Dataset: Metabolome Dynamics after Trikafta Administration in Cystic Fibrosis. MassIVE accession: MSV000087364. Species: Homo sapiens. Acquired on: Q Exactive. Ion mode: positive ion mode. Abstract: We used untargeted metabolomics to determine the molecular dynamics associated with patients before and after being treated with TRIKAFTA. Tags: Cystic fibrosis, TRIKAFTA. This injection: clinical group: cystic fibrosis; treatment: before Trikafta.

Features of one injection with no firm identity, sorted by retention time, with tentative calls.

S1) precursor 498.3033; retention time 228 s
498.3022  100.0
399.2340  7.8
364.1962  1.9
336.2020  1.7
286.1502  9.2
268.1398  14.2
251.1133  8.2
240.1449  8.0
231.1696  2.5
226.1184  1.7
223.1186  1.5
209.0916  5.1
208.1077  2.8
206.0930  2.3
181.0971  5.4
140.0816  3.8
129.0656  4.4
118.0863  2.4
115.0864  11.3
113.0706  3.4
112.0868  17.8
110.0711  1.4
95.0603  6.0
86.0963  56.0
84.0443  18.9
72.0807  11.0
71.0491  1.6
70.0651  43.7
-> Likely formula C22H39N7O6 ([M+H]+, ion C22H40N7O6+). (p = 0.87).
Candidates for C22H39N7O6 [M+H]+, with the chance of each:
- CC(C)CC(NC(=O)C(CCCNC(=N)N)NC(=O)C1CCC(=O)N1)C(=O)NC(C(=O)O)C(C)C (in silico) (12%)
- other (88%)
Fragment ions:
- m/z 70.0651 C4H8N+
- m/z 72.0807 C4H10N+
- m/z 84.0443 C4H6NO+
- m/z 86.0963 C5H12N+
- m/z 95.0603 C5H7N2+
- m/z 112.0868 C5H10N3+
- m/z 113.0706 C5H9N2O+
- m/z 115.0864 C5H11N2O+
- m/z 118.0863 C5H12NO2+
- m/z 129.0656 C5H9N2O2+
- m/z 140.0816 C6H10N3O+
- m/z 181.0971 C9H13N2O2+
- m/z 206.0930 C10H12N3O2+
- m/z 208.1077 C10H14N3O2+
- m/z 209.0916 C10H13N2O3+
- m/z 231.1696 C11H23N2O3+
- m/z 251.1133 C11H15N4O3+
- m/z 268.1398 C11H18N5O3+
- m/z 286.1502 C11H20N5O4+
- m/z 399.2340 C17H31N6O5+ (C5H9NO lost)
- m/z 498.3022 C22H40N7O6+ precursor

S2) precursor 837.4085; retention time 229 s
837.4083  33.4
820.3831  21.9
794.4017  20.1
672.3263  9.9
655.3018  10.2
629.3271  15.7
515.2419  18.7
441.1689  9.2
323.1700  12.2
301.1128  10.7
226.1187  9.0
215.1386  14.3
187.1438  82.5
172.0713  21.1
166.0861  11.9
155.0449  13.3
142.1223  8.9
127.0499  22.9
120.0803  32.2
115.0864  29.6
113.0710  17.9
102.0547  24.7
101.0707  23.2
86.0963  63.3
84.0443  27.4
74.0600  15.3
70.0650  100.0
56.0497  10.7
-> Best ion formula, uncertain: C36H57N10O13+. Likely class: Carboxylic acids and derivatives. (p = 0.69).
Fragment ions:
- m/z 56.0497 C3H6N+
- m/z 70.0650 C4H8N+
- m/z 74.0600 C3H8NO+
- m/z 84.0443 C4H6NO+
- m/z 86.0963 C5H12N+
- m/z 101.0707 C4H9N2O+
- m/z 102.0547 C4H8NO2+
- m/z 113.0710 C5H9N2O+
- m/z 115.0864 C5H11N2O+
- m/z 120.0803 C8H10N+
- m/z 127.0499 C5H7N2O2+
- m/z 142.1223 C8H16NO+
- m/z 155.0449 C6H7N2O3+
- m/z 166.0861 C9H12NO2+
- m/z 172.0713 C6H10N3O3+
- m/z 187.1438 C9H19N2O2+
- m/z 215.1386 C10H19N2O3+
- m/z 226.1187 C10H16N3O3+
- m/z 794.4017 C35H56N9O12+ (HNCO lost)
- m/z 820.3831 C36H54N9O13+ (NH3 lost)
- m/z 837.4083 C36H57N10O13+ precursor

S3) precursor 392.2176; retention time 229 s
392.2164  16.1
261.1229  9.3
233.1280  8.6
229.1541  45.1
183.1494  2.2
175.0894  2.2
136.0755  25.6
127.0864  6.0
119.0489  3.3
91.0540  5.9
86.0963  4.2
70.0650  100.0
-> Tentatively Tyr-Pro-Ile, CCC(C)C(NC(=O)C1CCCN1C(=O)C(N)Cc1ccc(O)cc1)C(=O)O or a related isomer (C20H29N3O5, [M+H]+). (p = 0.53).
Candidates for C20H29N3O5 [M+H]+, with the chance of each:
- Tyr-Pro-Ile, CCC(C)C(NC(=O)C1CCCN1C(=O)C(N)Cc1ccc(O)cc1)C(=O)O (19%)
- Tyr-Pro-Leu, CC(C)CC(NC(=O)C1CCCN1C(=O)C(N)Cc1ccc(O)cc1)C(=O)O (18%)
- other (63%)
Fragment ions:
- m/z 70.0650 C4H8N+
- m/z 86.0963 C5H12N+
- m/z 91.0540 C7H7+
- m/z 127.0864 C6H11N2O+
- m/z 136.0755 C8H10NO+
- m/z 229.1541 C11H21N2O3+ (C9H9NO2 lost)
- m/z 233.1280 C13H17N2O2+ (C7H13NO3 lost)
- m/z 261.1229 C14H17N2O3+ (C6H13NO2 lost)
- m/z 392.2164 C20H30N3O5+ precursor

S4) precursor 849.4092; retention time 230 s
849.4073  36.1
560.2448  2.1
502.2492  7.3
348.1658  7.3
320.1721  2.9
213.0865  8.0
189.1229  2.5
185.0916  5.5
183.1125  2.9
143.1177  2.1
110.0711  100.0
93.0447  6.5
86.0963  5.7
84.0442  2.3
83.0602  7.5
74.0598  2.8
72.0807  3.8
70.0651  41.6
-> Likely formula C37H56N10O13 ([M+H]+, ion C37H57N10O13+). Likely class: Polypeptides. (p = 0.77).
Fragment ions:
- m/z 70.0651 C4H8N+
- m/z 83.0602 C4H7N2+
- m/z 86.0963 C5H12N+
- m/z 93.0447 C5H5N2+
- m/z 110.0711 C5H8N3+
- m/z 185.0916 C8H13N2O3+
- m/z 213.0865 C9H13N2O4+
- m/z 849.4073 C37H57N10O13+ precursor

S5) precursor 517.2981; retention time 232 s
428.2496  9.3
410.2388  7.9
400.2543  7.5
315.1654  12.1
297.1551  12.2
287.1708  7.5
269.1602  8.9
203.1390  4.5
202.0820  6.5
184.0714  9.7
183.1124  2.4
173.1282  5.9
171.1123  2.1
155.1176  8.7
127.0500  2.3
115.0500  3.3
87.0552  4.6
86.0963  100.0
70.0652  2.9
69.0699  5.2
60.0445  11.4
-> Best ion formula, uncertain: C22H41N6O8+. (p = 0.66).
Fragment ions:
- m/z 60.0445 C2H6NO+
- m/z 69.0699 C5H9+
- m/z 86.0963 C5H12N+
- m/z 87.0552 C3H7N2O+
- m/z 155.1176 C8H15N2O+
- m/z 173.1282 C8H17N2O2+
- m/z 184.0714 C7H10N3O3+
- m/z 202.0820 C7H12N3O4+
- m/z 203.1390 C9H19N2O3+
- m/z 287.1708 C12H23N4O4+
- m/z 315.1654 C13H23N4O5+
- m/z 400.2543 C18H34N5O5+ (C4H7NO3 lost)
- m/z 410.2388 C19H32N5O5+ (C3H9NO3 lost)
- m/z 428.2496 C19H34N5O6+ (C3H7NO2 lost)

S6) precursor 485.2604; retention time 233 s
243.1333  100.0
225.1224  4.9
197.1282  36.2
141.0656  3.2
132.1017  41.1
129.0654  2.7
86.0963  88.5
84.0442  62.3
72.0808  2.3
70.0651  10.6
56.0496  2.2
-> Best ion formula, uncertain: C22H37N4O8+. Likely class: Carboxylic acids and derivatives. (p = 0.90).
Fragment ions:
- m/z 70.0651 C4H8N+
- m/z 84.0442 C4H6NO+
- m/z 86.0963 C5H12N+
- m/z 132.1017 C6H14NO2+
- m/z 197.1282 C10H17N2O2+
- m/z 225.1224 C11H17N2O3+
- m/z 243.1333 C11H19N2O4+

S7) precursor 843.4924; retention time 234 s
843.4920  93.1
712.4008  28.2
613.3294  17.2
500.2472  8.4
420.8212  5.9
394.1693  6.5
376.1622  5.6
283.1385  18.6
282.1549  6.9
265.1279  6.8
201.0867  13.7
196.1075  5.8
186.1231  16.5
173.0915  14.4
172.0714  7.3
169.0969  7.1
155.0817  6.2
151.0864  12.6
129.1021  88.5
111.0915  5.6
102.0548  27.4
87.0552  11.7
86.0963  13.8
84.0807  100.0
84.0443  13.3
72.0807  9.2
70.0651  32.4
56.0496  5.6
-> Likely formula C20H34N4O5 ([2M+Na]+, ion C40H68N8NaO10+). This ion alone may not settle the call. (p = 0.71).
Fragment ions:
- m/z 56.0496 C3H6N+
- m/z 70.0651 C4H8N+
- m/z 72.0807 C4H10N+
- m/z 84.0443 C4H6NO+
- m/z 84.0807 C5H10N+
- m/z 86.0963 C5H12N+
- m/z 87.0552 C3H7N2O+
- m/z 102.0548 C4H8NO2+
- m/z 111.0915 C6H11N2+
- m/z 129.1021 C6H13N2O+
- m/z 151.0864 C8H11N2O+
- m/z 155.0817 C7H11N2O2+
- m/z 169.0969 C8H13N2O2+
- m/z 172.0714 C6H10N3O3+
- m/z 173.0915 C7H13N2O3+
- m/z 186.1231 C8H16N3O2+
- m/z 196.1075 C9H14N3O2+
- m/z 843.4920 C40H68N8NaO10+ precursor

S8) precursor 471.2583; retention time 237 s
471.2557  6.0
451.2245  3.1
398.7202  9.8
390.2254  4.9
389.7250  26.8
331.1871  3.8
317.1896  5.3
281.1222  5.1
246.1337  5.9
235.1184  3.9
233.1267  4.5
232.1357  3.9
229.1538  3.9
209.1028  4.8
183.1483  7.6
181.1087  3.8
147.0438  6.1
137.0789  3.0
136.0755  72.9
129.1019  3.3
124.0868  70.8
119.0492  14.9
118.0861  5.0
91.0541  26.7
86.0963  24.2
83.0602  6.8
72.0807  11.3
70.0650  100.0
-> Low-mass fragments fit 91.0541 C7H7+, 86.0963 C5H12N+, 83.0602 C4H7N2+, 72.0807 C4H10N+, 70.0650 C4H8N+. Commonly read as 91.0541 (benzyl or tropylium), 86.0963 (leucine or isoleucine immonium), 70.0650 (proline immonium), though other structures fit.

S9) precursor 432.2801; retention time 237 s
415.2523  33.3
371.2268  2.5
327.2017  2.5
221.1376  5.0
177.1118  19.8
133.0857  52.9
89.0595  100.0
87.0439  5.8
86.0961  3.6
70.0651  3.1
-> Likely Nonaethylene glycol, OCCOCCOCCOCCOCCOCCOCCOCCOCCO (C18H38O10, [M+NH4]+). Likely class: Organooxygen compounds. (p = 0.88).
Candidates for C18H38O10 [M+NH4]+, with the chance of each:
- Nonaethylene glycol, OCCOCCOCCOCCOCCOCCOCCOCCOCCO (88%)
- other (12%)
Fragment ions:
- m/z 87.0439 C4H7O2+
- m/z 89.0595 C4H9O2+ (*CCOCCO)
- m/z 133.0857 C6H13O3+ (*CCOCCOCCO)
- m/z 177.1118 C8H17O4+ (*CCOCCOCCOCCO)
- m/z 221.1376 C10H21O5+ (*CCOCCOCCOCCOCCO)
- m/z 415.2523 C18H39O10+ (NH3 lost)

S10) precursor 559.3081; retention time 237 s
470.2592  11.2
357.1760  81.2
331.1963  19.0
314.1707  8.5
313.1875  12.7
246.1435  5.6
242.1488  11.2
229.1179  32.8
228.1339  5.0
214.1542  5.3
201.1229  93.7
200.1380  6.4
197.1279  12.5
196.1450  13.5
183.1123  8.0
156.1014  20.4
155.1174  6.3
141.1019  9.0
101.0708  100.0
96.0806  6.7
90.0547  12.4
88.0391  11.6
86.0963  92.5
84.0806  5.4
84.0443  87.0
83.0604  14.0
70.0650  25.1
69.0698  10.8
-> Likely formula C24H42N6O9 ([M+H]+, ion C24H43N6O9+). (p = 0.80).
Candidates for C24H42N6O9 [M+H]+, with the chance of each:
- CC(C)CC(NC(=O)C(N)CC(=O)O)C(=O)NC(CCC(N)=O)C(=O)NC(CC(C)C)C(=O)NC(C)C(=O)O (in silico) (10%)
- other (90%)
Fragment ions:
- m/z 69.0698 C5H9+
- m/z 70.0650 C4H8N+
- m/z 83.0604 C4H7N2+
- m/z 84.0443 C4H6NO+
- m/z 84.0806 C5H10N+
- m/z 86.0963 C5H12N+
- m/z 88.0391 C3H6NO2+
- m/z 90.0547 C3H8NO2+
- m/z 96.0806 C6H10N+
- m/z 101.0708 C4H9N2O+
- m/z 141.1019 C7H13N2O+
- m/z 155.1174 C8H15N2O+
- m/z 156.1014 C8H14NO2+
- m/z 183.1123 C9H15N2O2+
- m/z 196.1450 C10H18N3O+
- m/z 197.1279 C10H17N2O2+
- m/z 201.1229 C9H17N2O3+
- m/z 214.1542 C10H20N3O2+
- m/z 228.1339 C10H18N3O3+
- m/z 229.1179 C10H17N2O4+
- m/z 242.1488 C11H20N3O3+
- m/z 246.1435 C10H20N3O4+
- m/z 313.1875 C14H25N4O4+
- m/z 314.1707 C14H24N3O5+
- m/z 331.1963 C14H27N4O5+
- m/z 357.1760 C15H25N4O6+
- m/z 470.2592 C21H36N5O7+ (C3H7NO2 lost)

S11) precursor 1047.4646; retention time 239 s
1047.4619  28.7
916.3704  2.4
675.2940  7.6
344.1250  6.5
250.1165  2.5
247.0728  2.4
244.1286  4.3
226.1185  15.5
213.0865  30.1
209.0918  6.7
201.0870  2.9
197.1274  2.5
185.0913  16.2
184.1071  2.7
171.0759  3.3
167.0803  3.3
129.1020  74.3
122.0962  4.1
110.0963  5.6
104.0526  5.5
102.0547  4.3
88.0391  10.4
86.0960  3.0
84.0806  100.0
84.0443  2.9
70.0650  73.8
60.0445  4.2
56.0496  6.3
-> Low-mass fragments fit 110.0963 C7H12N+, 88.0391 C3H6NO2+, 84.0806 C5H10N+, 70.0650 C4H8N+, 56.0496 C3H6N+. Commonly read as 84.0806 (lysine or pipecolate immonium), 70.0650 (proline immonium), though other structures fit.

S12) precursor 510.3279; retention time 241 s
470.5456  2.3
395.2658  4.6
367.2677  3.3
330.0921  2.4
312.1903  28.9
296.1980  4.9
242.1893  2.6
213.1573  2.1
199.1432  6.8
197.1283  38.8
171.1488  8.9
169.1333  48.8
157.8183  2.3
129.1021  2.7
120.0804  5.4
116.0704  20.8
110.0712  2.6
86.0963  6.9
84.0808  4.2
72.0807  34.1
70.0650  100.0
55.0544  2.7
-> [M+H]+ of C25H43N5O6; probably CC(C)C(N)C(=O)NC(C(=O)N1CCCC1C(=O)NC(C(=O)N1CCCC1C(=O)O)C(C)C)C(C)C or a near isomer. Likely class: Polypeptides. (p = 0.73).
Candidates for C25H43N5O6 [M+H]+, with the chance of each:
- CC(C)C(N)C(=O)NC(C(=O)N1CCCC1C(=O)NC(C(=O)N1CCCC1C(=O)O)C(C)C)C(C)C (73%)
- other (27%)
Fragment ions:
- m/z 70.0650 C4H8N+
- m/z 72.0807 C4H10N+
- m/z 84.0808 C5H10N+
- m/z 86.0963 C5H12N+
- m/z 116.0704 C5H10NO2+
- m/z 120.0804 C8H10N+
- m/z 169.1333 C9H17N2O+
- m/z 171.1488 C9H19N2O+
- m/z 197.1283 C10H17N2O2+
- m/z 199.1432 C10H19N2O2+
- m/z 312.1903 C15H26N3O4+ (C10H18N2O2 lost)
- m/z 395.2658 C20H35N4O4+ (C5H9NO2 lost)

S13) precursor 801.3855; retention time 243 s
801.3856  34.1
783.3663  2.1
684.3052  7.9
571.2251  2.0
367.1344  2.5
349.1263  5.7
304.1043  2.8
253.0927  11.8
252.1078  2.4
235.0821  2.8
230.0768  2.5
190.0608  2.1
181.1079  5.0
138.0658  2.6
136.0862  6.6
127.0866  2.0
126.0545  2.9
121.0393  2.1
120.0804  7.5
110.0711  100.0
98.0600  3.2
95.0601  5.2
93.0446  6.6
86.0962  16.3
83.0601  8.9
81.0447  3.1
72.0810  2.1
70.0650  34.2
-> Low-mass fragments fit 136.0862 C7H10N3+, 120.0804 C8H10N+, 95.0601 C5H7N2+, 93.0446 C5H5N2+, 86.0962 C5H12N+, 83.0601 C4H7N2+, 70.0650 C4H8N+. Commonly read as 86.0962 (leucine or isoleucine immonium), 70.0650 (proline immonium), though other structures fit.

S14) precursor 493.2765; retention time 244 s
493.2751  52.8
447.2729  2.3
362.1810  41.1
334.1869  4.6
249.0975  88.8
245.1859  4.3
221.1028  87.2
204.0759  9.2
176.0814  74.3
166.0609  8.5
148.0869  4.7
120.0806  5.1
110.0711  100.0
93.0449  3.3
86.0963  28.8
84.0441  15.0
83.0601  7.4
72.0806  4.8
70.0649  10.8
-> Likely formula C23H36N6O6 ([M+H]+, ion C23H37N6O6+). (p = 0.81).
Candidates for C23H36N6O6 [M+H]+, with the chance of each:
- CCC(C)C(NC(=O)C(CC(C)C)NC(=O)C(Cc1cnc[nH]1)NC(=O)C1CCC(=O)N1)C(=O)O (in silico) (16%)
- CC(C)CC(NC(=O)C(CC(C)C)NC(=O)C(Cc1cnc[nH]1)NC(=O)C1CCC(=O)N1)C(=O)O (in silico) (5%)
- other (79%)
Fragment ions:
- m/z 70.0649 C4H8N+
- m/z 72.0806 C4H10N+
- m/z 83.0601 C4H7N2+
- m/z 84.0441 C4H6NO+
- m/z 86.0963 C5H12N+
- m/z 110.0711 C5H8N3+
- m/z 120.0806 C8H10N+
- m/z 148.0869 C8H10N3+
- m/z 166.0609 C7H8N3O2+
- m/z 176.0814 C9H10N3O+
- m/z 204.0759 C10H10N3O2+
- m/z 245.1859 C12H25N2O3+
- m/z 249.0975 C11H13N4O3+
- m/z 334.1869 C16H24N5O3+ (C7H13NO3 lost)
- m/z 362.1810 C17H24N5O4+ (C6H13NO2 lost)
- m/z 493.2751 C23H37N6O6+ precursor

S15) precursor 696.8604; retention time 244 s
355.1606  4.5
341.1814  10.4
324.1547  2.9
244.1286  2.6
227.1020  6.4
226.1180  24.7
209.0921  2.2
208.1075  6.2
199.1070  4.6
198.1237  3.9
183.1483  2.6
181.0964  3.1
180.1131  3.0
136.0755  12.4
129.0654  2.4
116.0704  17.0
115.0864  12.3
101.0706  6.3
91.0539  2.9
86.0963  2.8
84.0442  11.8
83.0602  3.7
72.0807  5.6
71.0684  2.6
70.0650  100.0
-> Low-mass fragments fit 116.0704 C5H10NO2+, 115.0864 C5H11N2O+, 101.0706 C4H9N2O+, 84.0442 C4H6NO+, 72.0807 C4H10N+, 70.0650 C4H8N+. Commonly read as 70.0650 (proline immonium), though other structures fit.

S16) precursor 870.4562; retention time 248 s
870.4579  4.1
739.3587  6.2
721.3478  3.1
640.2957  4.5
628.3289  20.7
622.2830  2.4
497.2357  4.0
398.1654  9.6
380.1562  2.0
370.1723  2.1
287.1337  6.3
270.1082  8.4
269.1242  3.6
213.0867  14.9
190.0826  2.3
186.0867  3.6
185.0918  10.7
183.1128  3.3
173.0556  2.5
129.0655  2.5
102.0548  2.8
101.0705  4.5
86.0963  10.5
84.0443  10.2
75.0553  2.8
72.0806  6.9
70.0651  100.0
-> Likely formula C38H63N9O14 ([M+H]+, ion C38H64N9O14+). Likely class: Polypeptides. (p = 0.72).
Fragment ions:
- m/z 70.0651 C4H8N+
- m/z 72.0806 C4H10N+
- m/z 84.0443 C4H6NO+
- m/z 86.0963 C5H12N+
- m/z 101.0705 C4H9N2O+
- m/z 185.0918 C8H13N2O3+
- m/z 213.0867 C9H13N2O4+
- m/z 739.3587 C32H51N8O12+ (C6H13NO2 lost)
- m/z 870.4579 C38H64N9O14+ precursor

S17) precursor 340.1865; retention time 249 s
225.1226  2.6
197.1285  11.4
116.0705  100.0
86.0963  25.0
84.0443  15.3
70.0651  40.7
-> Tentatively CCC(C)C(NC(=O)C1CCC(=O)N1)C(=O)N1CCCC1C(=O)O or a related isomer (C16H25N3O5, [M+H]+). (p = 0.60).
Candidates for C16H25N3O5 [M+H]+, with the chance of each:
- CCC(C)C(NC(=O)C1CCC(=O)N1)C(=O)N1CCCC1C(=O)O (60%)
- CC(C)CC(NC(=O)C1CCC(=O)N1)C(=O)N1CCCC1C(=O)O (11%)
- other (29%)
Fragment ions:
- m/z 70.0651 C4H8N+
- m/z 84.0443 C4H6NO+
- m/z 86.0963 C5H12N+
- m/z 116.0705 C5H10NO2+
- m/z 197.1285 C10H17N2O2+ (C6H9NO3 lost)

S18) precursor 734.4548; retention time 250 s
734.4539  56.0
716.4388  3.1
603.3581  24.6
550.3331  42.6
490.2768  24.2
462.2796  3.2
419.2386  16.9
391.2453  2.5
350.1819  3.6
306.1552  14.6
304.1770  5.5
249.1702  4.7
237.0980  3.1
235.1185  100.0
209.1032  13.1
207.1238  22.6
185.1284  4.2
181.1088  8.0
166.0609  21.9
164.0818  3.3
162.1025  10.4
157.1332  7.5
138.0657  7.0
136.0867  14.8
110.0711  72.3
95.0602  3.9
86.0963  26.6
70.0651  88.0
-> Likely formula C35H59N9O8 ([M+H]+, ion C35H60N9O8+). Likely class: Polypeptides. (p = 0.84).
Fragment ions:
- m/z 70.0651 C4H8N+
- m/z 86.0963 C5H12N+
- m/z 110.0711 C5H8N3+
- m/z 136.0867 C7H10N3+
- m/z 138.0657 C6H8N3O+
- m/z 157.1332 C8H17N2O+
- m/z 162.1025 C9H12N3+
- m/z 166.0609 C7H8N3O2+
- m/z 181.1088 C8H13N4O+
- m/z 185.1284 C9H17N2O2+
- m/z 207.1238 C10H15N4O+
- m/z 209.1032 C9H13N4O2+
- m/z 304.1770 C15H22N5O2+
- m/z 603.3581 C29H47N8O6+ (C6H13NO2 lost)
- m/z 734.4539 C35H60N9O8+ precursor

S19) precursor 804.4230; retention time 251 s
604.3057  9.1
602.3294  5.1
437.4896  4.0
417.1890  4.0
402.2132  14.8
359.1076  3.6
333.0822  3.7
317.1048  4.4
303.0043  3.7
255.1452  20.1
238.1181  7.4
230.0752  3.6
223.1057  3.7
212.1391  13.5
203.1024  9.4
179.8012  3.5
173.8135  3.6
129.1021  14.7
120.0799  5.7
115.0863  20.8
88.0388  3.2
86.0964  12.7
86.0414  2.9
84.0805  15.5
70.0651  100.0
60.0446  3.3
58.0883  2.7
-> Likely formula C37H57N9O11 ([M+H]+, ion C37H58N9O11+). (p = 0.80).
Fragment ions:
- m/z 70.0651 C4H8N+
- m/z 84.0805 C5H10N+
- m/z 86.0964 C5H12N+
- m/z 115.0863 C5H11N2O+
- m/z 120.0799 C8H10N+
- m/z 129.1021 C6H13N2O+
- m/z 203.1024 C8H15N2O4+
- m/z 212.1391 C10H18N3O2+
- m/z 238.1181 C11H16N3O3+
- m/z 255.1452 C11H19N4O3+
- m/z 317.1048 C6H17N6O9+
